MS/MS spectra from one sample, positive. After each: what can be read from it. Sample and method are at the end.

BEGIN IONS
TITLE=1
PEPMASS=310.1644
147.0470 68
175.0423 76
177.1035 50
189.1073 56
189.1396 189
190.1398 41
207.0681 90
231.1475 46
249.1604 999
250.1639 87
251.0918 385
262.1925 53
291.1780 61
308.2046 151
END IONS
Best ion formula, uncertain: C16H24NO5+. Some main peaks are unassigned, so the spectrum may be mixed. RT = 189 s

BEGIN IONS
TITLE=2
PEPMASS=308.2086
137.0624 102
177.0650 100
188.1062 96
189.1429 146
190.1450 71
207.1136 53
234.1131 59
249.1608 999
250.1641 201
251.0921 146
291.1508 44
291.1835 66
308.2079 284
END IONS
No annotation. RT = 190 s

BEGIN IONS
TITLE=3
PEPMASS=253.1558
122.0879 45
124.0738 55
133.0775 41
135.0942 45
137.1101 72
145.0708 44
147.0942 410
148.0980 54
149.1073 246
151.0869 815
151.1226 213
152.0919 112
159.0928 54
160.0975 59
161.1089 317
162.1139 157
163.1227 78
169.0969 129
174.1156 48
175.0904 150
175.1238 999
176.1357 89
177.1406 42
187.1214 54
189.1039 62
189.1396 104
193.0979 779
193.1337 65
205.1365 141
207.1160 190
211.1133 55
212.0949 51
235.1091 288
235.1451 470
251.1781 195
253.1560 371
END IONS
Ion C13H21N2O3+, likely [M+H]+ of C13H20N2O3; structure open. Confidence 0.77. RT = 196 s.
Annotated peaks: 133.0775 C8H9N2+; 149.1073 C9H13N2+; 151.0869 C8H11N2O+; 159.0928 C10H11N2+ (loss of C3H10O3); 160.0975 C7H14NO3+ (loss of C6H7N); 161.1089 C10H13N2+ (loss of C3H8O3); 175.1238 C11H15N2+ (loss of C2H6O3); 189.1039 C11H13N2O+ (loss of C2H8O2); 189.1396 C12H17N2+ (loss of CH2O2 + H2O); 193.0979 C10H13N2O2+ (loss of C3H8O); 193.1337 C11H17N2O+ (loss of C2H4O2); 235.1451 C13H19N2O2+ (loss of H2O); 253.1560 C13H21N2O3+ precursor

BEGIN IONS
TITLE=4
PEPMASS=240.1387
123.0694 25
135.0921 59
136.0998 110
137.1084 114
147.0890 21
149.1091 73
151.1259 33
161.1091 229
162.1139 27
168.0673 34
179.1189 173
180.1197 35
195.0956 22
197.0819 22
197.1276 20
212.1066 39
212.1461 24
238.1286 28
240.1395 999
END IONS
Unknown. RT = 197 s

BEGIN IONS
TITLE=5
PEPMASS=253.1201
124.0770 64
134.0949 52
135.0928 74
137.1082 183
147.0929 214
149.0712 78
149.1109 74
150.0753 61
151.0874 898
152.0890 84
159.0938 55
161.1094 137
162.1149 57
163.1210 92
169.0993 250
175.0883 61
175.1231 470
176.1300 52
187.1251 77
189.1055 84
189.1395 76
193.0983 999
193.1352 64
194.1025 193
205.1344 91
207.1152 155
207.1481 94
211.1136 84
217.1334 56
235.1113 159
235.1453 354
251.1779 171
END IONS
Best ion formula, uncertain: C12H17N2O4+. Confidence 0.52. RT = 198 s.
Annotated peaks: 124.0770 C7H10NO+; 135.0928 C8H11N2+; 137.1082 C8H13N2+; 147.0929 C9H11N2+; 149.0712 C8H9N2O+; 151.0874 C8H11N2O+; 159.0938 C10H11N2+ (loss of C2H6O4); 161.1094 C10H13N2+ (loss of C2H4O4); 169.0993 C8H13N2O2+ (loss of C4H4O2); 175.0883 C10H11N2O+ (loss of C2H6O3); 175.1231 C11H15N2+ (loss of CH2O4); 193.0983 C10H13N2O2+ (loss of C2H4O2); 207.1152 C11H15N2O2+ (loss of CH2O2)

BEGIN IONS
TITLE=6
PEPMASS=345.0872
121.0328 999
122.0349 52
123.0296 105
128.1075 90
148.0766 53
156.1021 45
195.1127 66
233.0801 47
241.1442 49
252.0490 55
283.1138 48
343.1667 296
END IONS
Tentative formulas, best first: C12H17N4O6S+ 0.15. RT = 211 s

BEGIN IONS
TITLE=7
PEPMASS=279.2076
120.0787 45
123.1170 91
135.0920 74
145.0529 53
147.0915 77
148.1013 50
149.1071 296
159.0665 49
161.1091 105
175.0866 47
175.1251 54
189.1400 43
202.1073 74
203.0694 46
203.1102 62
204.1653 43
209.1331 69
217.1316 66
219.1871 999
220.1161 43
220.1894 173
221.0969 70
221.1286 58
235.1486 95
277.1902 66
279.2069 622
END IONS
Best ion formula, uncertain: C16H27N2O2+. Confidence 0.86. RT = 211 s.
Annotated peaks: 123.1170 C9H15+; 135.0920 C8H11N2+; 161.1091 C10H13N2+; 175.1251 C11H15N2+; 189.1400 C12H17N2+ (loss of C4H10O2); 219.1871 C14H23N2+ (loss of C2H4O2); 221.1286 C12H17N2O2+ (loss of C4H10); 279.2069 C16H27N2O2+ precursor

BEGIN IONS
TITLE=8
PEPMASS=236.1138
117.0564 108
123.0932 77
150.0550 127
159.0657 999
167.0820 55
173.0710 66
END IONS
Tentatively triacetin, CC(=O)OCC(COC(C)=O)OC(C)=O (C9H14O6, [M+NH4]+). Confidence 0.55. RT = 221 s.
Ranked candidates for C9H14O6 [M+NH4]+: triacetin, CC(=O)OCC(COC(C)=O)OC(C)=O: 0.55; something else: 0.45
Annotated peaks: 117.0564 C5H9O3+; 150.0550 C8H8NO2+ (loss of CH10O4); 159.0657 C7H11O4+ (loss of C2H7NO2)

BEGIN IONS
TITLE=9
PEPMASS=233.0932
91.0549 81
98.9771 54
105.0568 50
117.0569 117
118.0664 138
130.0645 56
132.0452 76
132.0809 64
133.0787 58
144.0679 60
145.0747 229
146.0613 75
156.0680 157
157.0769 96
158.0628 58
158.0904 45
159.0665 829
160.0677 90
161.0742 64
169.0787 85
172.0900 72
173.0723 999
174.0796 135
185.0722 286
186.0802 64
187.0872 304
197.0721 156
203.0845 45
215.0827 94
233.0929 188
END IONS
Ion C12H13N2O3+, likely [M+H]+ of C12H12N2O3; structure open. Confidence 0.82. RT = 225 s.
Annotated peaks: 91.0549 C7H7+; 118.0664 C8H8N+; 132.0452 C8H6NO+; 132.0809 C9H10N+; 146.0613 C9H8NO+ (loss of C3H5NO2); 157.0769 C10H9N2+ (loss of C2H4O3); 173.0723 C10H9N2O+ (loss of C2H4O2); 174.0796 C10H10N2O+•; 185.0722 C11H9N2O+ (loss of CH4O2); 187.0872 C11H11N2O+ (loss of CH2O2); 197.0721 C12H9N2O+ (loss of 2 H2O); 215.0827 C12H11N2O2+ (loss of H2O); 233.0929 C12H13N2O3+ precursor

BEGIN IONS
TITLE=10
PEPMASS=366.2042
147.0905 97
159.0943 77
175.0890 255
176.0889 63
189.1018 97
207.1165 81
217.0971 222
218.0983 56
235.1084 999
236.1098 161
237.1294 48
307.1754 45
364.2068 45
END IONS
Ion C18H28N3O5+, likely [M+H]+ of C18H27N3O5; structure open. This scan alone may not settle the call. Confidence 0.72. RT = 232 s.
Ranked candidates for C18H27N3O5 [M+H]+: Ser-Leu-Phe, CC(C)CC(NC(=O)C(N)CO)C(=O)NC(Cc1ccccc1)C(=O)O: 0.19; Ser-Ile-Phe, CCC(C)C(NC(=O)C(N)CO)C(=O)NC(Cc1ccccc1)C(=O)O: 0.05; something else: 0.76
Annotated peaks: 235.1084 C12H15N2O3+; 237.1294 C17H17O+

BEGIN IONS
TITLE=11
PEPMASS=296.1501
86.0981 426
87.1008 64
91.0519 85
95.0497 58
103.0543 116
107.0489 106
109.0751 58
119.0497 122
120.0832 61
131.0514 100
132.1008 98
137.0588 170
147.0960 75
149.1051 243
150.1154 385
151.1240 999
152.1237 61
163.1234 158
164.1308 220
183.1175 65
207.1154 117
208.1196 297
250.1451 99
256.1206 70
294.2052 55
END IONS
By mass alone: 163.1234 C10H15N2+, 151.1240 C9H15N2+, 103.0543 C8H7+. RT = 236 s

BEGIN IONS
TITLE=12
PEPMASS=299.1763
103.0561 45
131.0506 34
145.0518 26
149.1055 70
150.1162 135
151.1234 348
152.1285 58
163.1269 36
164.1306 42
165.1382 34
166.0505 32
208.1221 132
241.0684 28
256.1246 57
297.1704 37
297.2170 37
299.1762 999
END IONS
By mass alone: 151.1234 C9H15N2+. Tentative formulas, best first: C18H23N2O2+ 0.39. RT = 237 s

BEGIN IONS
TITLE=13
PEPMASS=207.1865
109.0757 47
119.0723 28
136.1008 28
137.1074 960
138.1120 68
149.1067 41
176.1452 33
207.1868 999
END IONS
Ion C13H23N2+, likely [M+H]+ of C13H22N2; structure open. Confidence 0.78. RT = 240 s.
Ranked candidates for C13H22N2 [M+H]+: 3-N,3-N-dimethyl-1-N-pentan-2-ylbenzene-1,3-diamine, CCCC(C)Nc1cccc(N(C)C)c1: 0.11; something else: 0.89
Annotated peaks: 137.1074 C8H13N2+ (loss of C5H10); 207.1868 C13H23N2+ precursor

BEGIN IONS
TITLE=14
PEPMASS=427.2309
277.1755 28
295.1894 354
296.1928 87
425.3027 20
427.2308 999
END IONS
Best ion formula, uncertain: C20H36NaO8+. Confidence 0.76. RT = 247 s.
Annotated peaks: 295.1894 C15H28NaO4+; 427.2308 C20H36NaO8+ precursor

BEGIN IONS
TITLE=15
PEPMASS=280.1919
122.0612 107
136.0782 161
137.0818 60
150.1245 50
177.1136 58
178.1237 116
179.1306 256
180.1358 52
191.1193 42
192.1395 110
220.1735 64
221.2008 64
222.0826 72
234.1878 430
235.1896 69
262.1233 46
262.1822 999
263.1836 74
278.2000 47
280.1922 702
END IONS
Best ion formula, uncertain: C16H26NO3+. The call may need more than this one scan. Confidence 0.59. RT = 254 s.
Annotated peaks: 122.0612 C7H8NO+; 178.1237 C11H16NO+; 179.1306 C11H17NO+•; 192.1395 C12H18NO+ (loss of C4H8O2); 234.1878 C15H24NO+ (loss of CH2O2); 262.1822 C16H24NO2+ (loss of H2O); 280.1922 C16H26NO3+ precursor

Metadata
Source given for the study: food metagenome
Mass spectrometer: maXis
Preparation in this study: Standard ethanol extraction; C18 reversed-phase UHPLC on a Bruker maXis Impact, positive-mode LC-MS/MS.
Sample metadata: extract: ethanol; material: Truffle & Salt; method: C18 RP-UHPLC, positive mode, maXis Impact
Dataset: GFOP - Food - Plate10 complex condiments
Repository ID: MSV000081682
